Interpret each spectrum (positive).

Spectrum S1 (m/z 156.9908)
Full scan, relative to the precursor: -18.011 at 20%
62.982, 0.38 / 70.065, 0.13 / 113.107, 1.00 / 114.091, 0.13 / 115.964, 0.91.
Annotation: Reads as inorganic or metal-containing ion. A better scan would help confirm this. Observed at 1120 s. CE 30.

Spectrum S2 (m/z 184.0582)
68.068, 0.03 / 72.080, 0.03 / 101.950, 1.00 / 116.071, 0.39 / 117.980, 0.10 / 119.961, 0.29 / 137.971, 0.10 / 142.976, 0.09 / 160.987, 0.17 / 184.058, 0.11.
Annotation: Reads as inorganic or metal-containing ion. The spectrum may be mixed. Observed at 1120 s. CE 30.

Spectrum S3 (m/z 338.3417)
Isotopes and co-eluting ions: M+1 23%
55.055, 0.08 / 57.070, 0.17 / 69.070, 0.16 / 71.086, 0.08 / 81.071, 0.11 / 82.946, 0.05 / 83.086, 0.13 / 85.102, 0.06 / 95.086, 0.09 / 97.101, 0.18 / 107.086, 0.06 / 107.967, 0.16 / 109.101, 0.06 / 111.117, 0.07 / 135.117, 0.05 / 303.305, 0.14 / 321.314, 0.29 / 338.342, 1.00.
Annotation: A weak lead: FA 22:1 amide, C22H43NO, [M+H]+. Observed at 1120 s. CE 30.
Assigned peaks: m/z 55.055 C4H7+; m/z 57.070 C4H9+; m/z 69.070 C5H9+; m/z 71.086 C5H11+; m/z 81.071 C6H9+; m/z 83.086 C6H11+; m/z 85.102 C6H13+; m/z 95.086 C7H11+; m/z 97.101 C7H13+; m/z 107.086 C8H11+; m/z 109.101 C8H13+; m/z 111.117 C8H15+; m/z 135.117 C10H15+; m/z 303.305 C22H39+ (H2O + NH3 lost); m/z 338.342 C22H44NO+ precursor

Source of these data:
MS platform: Thermo Q Exactive Orbitrap
Preparation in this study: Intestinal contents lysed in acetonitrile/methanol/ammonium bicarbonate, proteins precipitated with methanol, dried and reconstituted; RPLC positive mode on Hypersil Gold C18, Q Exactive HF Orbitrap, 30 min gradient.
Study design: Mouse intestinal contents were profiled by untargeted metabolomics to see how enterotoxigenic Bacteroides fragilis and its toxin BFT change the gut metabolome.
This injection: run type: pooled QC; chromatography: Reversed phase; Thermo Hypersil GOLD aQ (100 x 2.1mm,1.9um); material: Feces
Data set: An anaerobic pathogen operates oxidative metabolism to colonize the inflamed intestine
